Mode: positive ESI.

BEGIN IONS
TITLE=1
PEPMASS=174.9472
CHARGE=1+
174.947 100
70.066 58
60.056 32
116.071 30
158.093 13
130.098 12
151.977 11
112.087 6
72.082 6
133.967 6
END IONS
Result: No confident match or formula. The spectrum may be mixed. It comes off at 1138 s. Collision energy 35.

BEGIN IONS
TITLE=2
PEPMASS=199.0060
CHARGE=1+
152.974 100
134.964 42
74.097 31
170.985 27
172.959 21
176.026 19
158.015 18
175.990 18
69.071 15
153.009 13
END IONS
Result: Not annotated. The spectrum may be mixed. It comes off at 1028 s. Collision energy 35.

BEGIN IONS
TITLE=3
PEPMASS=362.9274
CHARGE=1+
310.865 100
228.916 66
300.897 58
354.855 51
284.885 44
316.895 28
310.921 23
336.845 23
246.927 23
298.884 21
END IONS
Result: Likely inorganic or metal-containing ion. It comes off at 1329 s. Collision energy 35.

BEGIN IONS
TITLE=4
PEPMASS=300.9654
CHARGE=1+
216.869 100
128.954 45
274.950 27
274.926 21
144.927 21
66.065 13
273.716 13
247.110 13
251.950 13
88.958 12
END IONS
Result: Likely inorganic or metal-containing ion. It comes off at 1373 s. Collision energy 35.

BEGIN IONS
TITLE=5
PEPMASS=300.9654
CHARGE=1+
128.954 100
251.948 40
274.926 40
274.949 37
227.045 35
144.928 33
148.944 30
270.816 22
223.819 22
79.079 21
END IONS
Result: Likely inorganic or metal-containing ion. It comes off at 1251 s. Collision energy 35.

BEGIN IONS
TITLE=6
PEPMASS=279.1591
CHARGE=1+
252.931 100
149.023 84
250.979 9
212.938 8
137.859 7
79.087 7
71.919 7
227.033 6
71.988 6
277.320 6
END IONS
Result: Composition C16H23O4+; not identified further. It comes off at 1166 s. Collision energy 35.

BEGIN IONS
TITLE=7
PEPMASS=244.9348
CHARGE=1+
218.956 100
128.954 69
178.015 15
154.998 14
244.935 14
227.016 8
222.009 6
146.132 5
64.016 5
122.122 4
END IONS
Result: Likely inorganic or metal-containing ion. The spectrum may be mixed. It comes off at 1039 s. Collision energy 35.

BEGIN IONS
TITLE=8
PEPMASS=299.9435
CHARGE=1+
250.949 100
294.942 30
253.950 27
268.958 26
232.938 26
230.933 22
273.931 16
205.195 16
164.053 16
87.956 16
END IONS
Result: Likely inorganic or metal-containing ion. It comes off at 1148 s. Collision energy 35.

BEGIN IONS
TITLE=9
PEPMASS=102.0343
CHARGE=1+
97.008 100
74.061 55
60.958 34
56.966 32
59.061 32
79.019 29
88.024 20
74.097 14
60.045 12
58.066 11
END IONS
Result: No annotation. It comes off at 1498 s. Collision energy 35.

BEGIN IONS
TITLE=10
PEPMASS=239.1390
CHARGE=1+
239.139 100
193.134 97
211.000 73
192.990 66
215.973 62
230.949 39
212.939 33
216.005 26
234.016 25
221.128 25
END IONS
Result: Composition C12H19N2O3+; not identified further. This scan alone may not settle the call. Some main peaks are unassigned, so the spectrum may be mixed. It comes off at 1327 s. Collision energy 35.

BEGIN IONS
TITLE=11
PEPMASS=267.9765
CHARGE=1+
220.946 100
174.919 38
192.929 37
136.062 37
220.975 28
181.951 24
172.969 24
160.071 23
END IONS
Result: Likely inorganic or metal-containing ion. It comes off at 1081 s. Collision energy 35.

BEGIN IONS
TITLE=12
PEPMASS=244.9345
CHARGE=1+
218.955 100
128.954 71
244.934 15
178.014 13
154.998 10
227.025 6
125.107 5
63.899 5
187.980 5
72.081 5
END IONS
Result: Likely inorganic or metal-containing ion. The spectrum may be mixed. It comes off at 1137 s. Collision energy 35.

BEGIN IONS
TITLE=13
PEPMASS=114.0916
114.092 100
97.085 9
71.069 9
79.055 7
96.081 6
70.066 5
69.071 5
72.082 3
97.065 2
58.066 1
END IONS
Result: Ion C6H12NO+, likely [M+H]+ of C6H11NO; structure open. It comes off at 1232 s. Collision energy 35.
Ranked candidates: 11% Caprolactam, OC1=NCCCCC1 as [M+H]+; 11% 3-iminohexan-2-one, CCCC(=N)C(C)=O as [M+H]+; 9% Aminocaproic acid, NCCCCCC(=O)O as [M+H-H2O]+; 3% Leucine, CC(C)CC(N)C(=O)O as [M+H-H2O]+; 66% something else
Peaks: 114.092: C6H12NO+ (precursor); 97.065: C6H9O+ loss of NH3; 96.081: C6H10N+ loss of H2O; 79.055: C6H7+ loss of H2O + NH3; 72.082: C4H10N+ loss of C2H2O; 70.066: C4H8N+ loss of C2H4O; 69.071: C5H9+ loss of CH3NO; 58.066: C3H8N+ loss of C3H4O

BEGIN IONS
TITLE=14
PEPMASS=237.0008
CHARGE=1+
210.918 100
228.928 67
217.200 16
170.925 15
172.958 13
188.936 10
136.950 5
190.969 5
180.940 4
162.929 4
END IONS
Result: Likely inorganic or metal-containing ion. The spectrum may be mixed. It comes off at 1341 s. Collision energy 35.

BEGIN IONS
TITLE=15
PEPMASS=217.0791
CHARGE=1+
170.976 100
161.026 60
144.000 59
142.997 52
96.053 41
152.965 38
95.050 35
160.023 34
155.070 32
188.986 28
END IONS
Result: No confident match or formula. The spectrum may be mixed. It comes off at 1195 s. Collision energy 35.

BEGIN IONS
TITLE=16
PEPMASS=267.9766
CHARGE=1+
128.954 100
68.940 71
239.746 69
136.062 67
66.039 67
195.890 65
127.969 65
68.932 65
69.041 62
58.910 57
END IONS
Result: Likely inorganic or metal-containing ion. It comes off at 1232 s. Collision energy 35.

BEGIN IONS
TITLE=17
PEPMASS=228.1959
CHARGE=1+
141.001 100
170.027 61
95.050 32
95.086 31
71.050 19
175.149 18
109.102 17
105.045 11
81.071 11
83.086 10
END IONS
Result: Composition C13H26NO2+; not identified further. Some main peaks are unassigned, so the spectrum may be mixed. The spectrum may be mixed. It comes off at 1356 s. Collision energy 35.

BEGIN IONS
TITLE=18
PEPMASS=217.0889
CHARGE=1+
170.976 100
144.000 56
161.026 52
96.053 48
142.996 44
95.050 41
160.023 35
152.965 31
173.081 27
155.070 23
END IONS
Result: Precursor loses C4H8 to 161.026. By mass alone: 155.070 C8H11O3+, 95.050 C6H7O+. It comes off at 1057 s. Collision energy 35.

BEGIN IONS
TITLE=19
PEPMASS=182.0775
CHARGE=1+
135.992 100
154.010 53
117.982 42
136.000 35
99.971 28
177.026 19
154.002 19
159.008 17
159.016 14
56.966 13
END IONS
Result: Likely magnesium adduct ion: MgC6H12N3O2+. The spectrum may be mixed. It comes off at 1239 s. Collision energy 35.

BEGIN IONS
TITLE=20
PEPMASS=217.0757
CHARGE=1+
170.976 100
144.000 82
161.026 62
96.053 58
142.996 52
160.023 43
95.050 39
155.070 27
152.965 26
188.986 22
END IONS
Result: By mass alone: 155.070 C8H11O3+, 95.050 C6H7O+. The spectrum may be mixed. It comes off at 1228 s. Collision energy 35.

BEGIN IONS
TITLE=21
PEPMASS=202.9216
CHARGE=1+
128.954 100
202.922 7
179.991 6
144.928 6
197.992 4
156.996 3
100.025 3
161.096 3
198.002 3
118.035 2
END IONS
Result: Likely inorganic or metal-containing ion. It comes off at 1319 s. Collision energy 35.

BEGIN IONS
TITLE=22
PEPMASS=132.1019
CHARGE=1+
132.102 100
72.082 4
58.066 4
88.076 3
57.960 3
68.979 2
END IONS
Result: Ion C6H14NO2+, likely [M+H]+ of C6H13NO2; structure open. It comes off at 1438 s. Collision energy 35.
Ranked candidates: 7% 2-hydroxy-4,4-dimethylmorpholin-4-ium, C[N+]1(C)CCOC(O)C1 as [M]+; 3% [(4R,5R)-3,4-dimethyl-1,3-oxazolidin-5-yl]methanol, CC1C(CO)OCN1C as [M+H]+; 90% something else
Peaks: 132.102: C6H14NO2+ (precursor); 88.076: C4H10NO+ loss of C2H4O; 72.082: C4H10N+ loss of C2H4O2; 58.066: C3H8N+ loss of C3H6O2

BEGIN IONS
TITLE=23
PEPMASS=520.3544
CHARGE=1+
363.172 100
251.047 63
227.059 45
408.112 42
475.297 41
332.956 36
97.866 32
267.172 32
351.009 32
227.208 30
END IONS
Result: Ion formula probably C30H51NO4P+. This scan alone may not settle the call. It comes off at 1096 s. Collision energy 35.

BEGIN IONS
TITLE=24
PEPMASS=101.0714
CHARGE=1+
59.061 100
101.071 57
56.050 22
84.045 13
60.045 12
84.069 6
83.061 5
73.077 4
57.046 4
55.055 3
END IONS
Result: Precursor loses NH3 to 84.045, C2H2O to 59.061, CH3NO to 56.050. By mass alone: 84.045 C4H6NO+. It comes off at 1496 s. Collision energy 35.

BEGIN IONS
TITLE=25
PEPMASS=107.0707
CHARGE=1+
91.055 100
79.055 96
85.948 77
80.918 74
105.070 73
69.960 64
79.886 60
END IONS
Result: Ion formula probably C4H11O3+. The call may need more than this one scan. Some main peaks are unassigned, so the spectrum may be mixed. It comes off at 1239 s. Collision energy 35.

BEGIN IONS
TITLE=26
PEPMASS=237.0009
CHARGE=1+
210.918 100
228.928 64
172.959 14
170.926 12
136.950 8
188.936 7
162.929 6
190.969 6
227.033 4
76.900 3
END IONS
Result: Likely inorganic or metal-containing ion. The spectrum may be mixed. It comes off at 1188 s. Collision energy 35.

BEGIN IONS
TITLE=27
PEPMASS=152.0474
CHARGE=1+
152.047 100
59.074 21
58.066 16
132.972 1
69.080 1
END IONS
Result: Ion C6H11KNO+, likely [M+K]+ of C6H11NO; structure open. Another ion of the same compound would help confirm this. It comes off at 1138 s. Collision energy 35.
Peaks: 152.047: C6H11KNO+ (precursor); 58.066: C3H8N+ loss of C3H3KO

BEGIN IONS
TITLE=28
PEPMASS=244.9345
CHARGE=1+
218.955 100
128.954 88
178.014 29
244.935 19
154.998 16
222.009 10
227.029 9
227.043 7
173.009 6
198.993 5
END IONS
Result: Likely inorganic or metal-containing ion. The spectrum may be mixed. It comes off at 1267 s. Collision energy 35.

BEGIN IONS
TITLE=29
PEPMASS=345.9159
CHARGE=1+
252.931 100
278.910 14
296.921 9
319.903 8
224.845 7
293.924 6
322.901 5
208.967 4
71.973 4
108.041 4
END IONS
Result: Likely inorganic or metal-containing ion. It comes off at 1158 s. Collision energy 35.

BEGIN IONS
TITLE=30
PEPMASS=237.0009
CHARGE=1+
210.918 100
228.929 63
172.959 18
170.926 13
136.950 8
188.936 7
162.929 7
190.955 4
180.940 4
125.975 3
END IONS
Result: Likely inorganic or metal-containing ion. The spectrum may be mixed. It comes off at 1044 s. Collision energy 35.

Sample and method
Acquired on: Q Exactive
Treatment: 13C7,15N-labelled homarine
Dose: 90 nM
Method: HILIC positive mode DDA
Setting: Puget Sound seawater, 8 m depth, summer
Latitude and longitude as deposited: 48.15 N, 123.01 W
Material: marine particulate matter on filter
Time: 6 hours
Title: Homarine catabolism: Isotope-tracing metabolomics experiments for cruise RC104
